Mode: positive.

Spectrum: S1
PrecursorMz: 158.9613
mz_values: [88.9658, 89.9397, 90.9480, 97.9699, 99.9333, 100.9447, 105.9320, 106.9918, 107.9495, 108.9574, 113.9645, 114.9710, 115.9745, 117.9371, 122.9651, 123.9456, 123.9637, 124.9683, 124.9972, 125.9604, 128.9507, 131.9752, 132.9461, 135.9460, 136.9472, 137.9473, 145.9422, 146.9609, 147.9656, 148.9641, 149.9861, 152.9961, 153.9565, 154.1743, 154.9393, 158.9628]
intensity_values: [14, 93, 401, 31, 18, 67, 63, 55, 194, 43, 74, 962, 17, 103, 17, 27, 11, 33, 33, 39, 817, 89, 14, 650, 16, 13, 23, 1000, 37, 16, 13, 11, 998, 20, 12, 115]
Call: Likely inorganic or metal-containing ion. Retention 10.4 min.

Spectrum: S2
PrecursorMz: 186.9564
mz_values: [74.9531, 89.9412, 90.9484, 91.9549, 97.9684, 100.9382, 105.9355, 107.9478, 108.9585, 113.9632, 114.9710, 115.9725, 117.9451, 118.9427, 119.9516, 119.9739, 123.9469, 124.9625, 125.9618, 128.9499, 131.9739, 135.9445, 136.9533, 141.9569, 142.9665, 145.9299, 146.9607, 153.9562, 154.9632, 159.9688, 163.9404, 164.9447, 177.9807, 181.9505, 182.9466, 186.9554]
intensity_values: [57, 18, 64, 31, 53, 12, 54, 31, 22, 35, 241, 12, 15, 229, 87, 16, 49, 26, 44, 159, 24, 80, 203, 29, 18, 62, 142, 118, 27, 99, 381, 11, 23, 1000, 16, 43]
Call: Likely inorganic or metal-containing ion. Retention 10.4 min.

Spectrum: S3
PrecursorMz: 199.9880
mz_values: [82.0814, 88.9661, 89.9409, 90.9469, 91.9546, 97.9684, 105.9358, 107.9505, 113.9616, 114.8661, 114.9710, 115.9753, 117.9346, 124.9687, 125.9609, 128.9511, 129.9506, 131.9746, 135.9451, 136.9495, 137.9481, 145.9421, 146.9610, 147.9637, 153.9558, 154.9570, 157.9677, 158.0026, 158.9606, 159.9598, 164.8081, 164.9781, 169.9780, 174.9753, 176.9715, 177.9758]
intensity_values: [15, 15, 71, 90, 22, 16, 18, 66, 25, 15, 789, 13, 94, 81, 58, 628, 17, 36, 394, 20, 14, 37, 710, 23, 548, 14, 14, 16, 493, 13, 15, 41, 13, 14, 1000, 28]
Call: Likely inorganic or metal-containing ion. Retention 10.4 min.

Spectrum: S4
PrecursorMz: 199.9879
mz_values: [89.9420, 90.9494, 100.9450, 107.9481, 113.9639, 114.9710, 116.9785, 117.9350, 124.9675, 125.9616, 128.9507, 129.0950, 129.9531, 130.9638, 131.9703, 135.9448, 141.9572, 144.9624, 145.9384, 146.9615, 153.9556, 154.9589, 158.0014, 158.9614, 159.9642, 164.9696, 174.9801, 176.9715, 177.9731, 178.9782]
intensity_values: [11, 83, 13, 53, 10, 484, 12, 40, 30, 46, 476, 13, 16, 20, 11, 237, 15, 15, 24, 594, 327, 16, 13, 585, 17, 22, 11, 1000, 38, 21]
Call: Likely inorganic or metal-containing ion. Retention 10.4 min.

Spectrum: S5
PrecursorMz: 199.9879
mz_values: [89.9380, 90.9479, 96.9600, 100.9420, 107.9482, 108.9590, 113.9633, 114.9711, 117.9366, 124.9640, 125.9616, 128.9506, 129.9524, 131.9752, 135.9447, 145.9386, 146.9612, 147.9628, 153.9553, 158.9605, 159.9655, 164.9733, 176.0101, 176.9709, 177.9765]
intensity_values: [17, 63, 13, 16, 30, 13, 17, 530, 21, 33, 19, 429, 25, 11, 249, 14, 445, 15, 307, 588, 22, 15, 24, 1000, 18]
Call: Likely inorganic or metal-containing ion. Retention 10.4 min.

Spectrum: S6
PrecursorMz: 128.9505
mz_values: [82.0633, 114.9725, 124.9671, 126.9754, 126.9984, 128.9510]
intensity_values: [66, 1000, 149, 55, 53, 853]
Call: Tentative composition C2H3Cl2O2+. Some main peaks are unassigned, so the spectrum may be mixed. Retention 10.4 min.

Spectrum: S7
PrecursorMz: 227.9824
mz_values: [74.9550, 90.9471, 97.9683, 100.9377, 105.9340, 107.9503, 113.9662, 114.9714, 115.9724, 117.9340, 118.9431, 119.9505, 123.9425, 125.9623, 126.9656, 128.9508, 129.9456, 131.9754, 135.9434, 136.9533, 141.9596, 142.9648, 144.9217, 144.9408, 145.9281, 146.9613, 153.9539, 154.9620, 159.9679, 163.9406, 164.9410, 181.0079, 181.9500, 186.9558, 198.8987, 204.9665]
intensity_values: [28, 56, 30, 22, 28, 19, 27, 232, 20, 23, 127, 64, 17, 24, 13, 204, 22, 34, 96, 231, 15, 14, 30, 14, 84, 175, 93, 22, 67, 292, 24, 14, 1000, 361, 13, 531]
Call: Likely inorganic or metal-containing ion. Retention 10.4 min.

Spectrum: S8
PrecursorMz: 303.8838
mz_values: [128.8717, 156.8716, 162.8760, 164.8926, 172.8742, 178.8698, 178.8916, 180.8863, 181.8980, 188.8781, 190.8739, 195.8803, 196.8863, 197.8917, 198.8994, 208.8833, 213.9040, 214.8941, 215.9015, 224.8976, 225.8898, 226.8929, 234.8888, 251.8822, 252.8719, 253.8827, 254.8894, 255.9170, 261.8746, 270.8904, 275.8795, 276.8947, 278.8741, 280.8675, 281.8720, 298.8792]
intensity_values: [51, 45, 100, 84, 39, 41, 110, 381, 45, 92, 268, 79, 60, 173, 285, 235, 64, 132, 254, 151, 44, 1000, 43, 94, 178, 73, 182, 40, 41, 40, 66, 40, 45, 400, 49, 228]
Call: Likely inorganic or metal-containing ion. Retention 10.4 min.

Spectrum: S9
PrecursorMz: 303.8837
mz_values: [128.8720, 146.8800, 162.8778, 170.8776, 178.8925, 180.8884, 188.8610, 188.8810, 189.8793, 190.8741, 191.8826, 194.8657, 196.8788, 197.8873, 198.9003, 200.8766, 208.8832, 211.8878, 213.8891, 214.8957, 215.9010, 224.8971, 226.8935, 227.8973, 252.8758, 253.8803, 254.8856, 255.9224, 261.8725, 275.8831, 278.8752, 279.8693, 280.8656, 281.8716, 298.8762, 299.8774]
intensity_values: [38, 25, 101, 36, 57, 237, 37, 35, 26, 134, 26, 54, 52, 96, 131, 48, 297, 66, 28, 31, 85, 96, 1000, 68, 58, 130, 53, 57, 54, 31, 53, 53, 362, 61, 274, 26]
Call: Likely inorganic or metal-containing ion. Retention 10.4 min.

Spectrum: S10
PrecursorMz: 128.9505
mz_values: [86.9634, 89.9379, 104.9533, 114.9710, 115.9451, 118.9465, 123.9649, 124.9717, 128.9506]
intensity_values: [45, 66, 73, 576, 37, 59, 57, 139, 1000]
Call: Probably not a sample metabolite as such: iron adduct ion, FeC2H3NO2+. Retention 10.4 min.

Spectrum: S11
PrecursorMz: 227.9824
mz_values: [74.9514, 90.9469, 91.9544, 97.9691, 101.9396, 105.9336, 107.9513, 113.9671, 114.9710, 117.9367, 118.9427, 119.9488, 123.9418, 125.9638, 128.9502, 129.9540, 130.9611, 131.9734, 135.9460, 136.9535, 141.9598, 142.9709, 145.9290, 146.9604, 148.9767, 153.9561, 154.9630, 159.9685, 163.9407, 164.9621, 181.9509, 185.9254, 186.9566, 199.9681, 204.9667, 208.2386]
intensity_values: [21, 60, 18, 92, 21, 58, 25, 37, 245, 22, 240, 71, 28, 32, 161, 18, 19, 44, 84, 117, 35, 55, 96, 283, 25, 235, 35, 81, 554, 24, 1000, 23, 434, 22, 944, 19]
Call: Likely inorganic or metal-containing ion. Retention 10.4 min.

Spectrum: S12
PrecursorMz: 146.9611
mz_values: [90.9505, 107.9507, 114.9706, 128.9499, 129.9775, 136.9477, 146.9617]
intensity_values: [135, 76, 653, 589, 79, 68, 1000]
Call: Probably not a sample metabolite as such: iron adduct ion, FeC2H5NO3+. Retention 10.4 min.

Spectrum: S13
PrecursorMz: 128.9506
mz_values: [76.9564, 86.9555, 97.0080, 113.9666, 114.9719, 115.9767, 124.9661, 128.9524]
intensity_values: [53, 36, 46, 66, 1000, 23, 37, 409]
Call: Composition C2H3Cl2O2+; not identified further. This scan alone may not settle the call. Some main peaks are unassigned, so the spectrum may be mixed. Retention 10.4 min.

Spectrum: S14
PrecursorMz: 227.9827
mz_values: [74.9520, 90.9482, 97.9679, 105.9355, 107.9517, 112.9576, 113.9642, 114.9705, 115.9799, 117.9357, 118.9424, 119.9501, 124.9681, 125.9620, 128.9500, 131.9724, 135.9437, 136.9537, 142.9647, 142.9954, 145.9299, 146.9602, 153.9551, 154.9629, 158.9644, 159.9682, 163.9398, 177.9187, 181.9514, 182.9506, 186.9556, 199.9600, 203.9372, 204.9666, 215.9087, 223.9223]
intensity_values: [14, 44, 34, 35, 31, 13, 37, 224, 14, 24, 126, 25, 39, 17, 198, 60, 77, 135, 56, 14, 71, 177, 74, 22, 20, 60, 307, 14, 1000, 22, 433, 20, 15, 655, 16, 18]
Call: Likely inorganic or metal-containing ion. Retention 10.4 min.

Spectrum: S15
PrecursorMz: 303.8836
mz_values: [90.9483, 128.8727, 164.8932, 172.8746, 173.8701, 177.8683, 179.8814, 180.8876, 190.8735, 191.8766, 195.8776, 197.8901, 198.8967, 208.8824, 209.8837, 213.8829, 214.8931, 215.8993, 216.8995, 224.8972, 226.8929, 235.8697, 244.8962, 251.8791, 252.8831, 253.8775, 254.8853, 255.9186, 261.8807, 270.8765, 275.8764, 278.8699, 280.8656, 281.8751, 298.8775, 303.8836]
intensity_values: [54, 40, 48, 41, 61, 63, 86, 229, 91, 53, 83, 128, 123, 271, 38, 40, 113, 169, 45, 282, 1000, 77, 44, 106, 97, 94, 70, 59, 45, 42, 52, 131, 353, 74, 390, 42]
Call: Likely inorganic or metal-containing ion. Retention 10.4 min.

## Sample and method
Organism: Homo sapiens
MS platform: maXis
Preparation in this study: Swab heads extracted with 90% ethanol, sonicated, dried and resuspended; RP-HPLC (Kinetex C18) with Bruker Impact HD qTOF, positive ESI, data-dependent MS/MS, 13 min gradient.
Extract: 90% ethanol
Material: feces (swab extract)
Method: RP C18 LC-MS/MS positive, maXis qTOF
Dataset: AMG 500 antibiotics 09222016
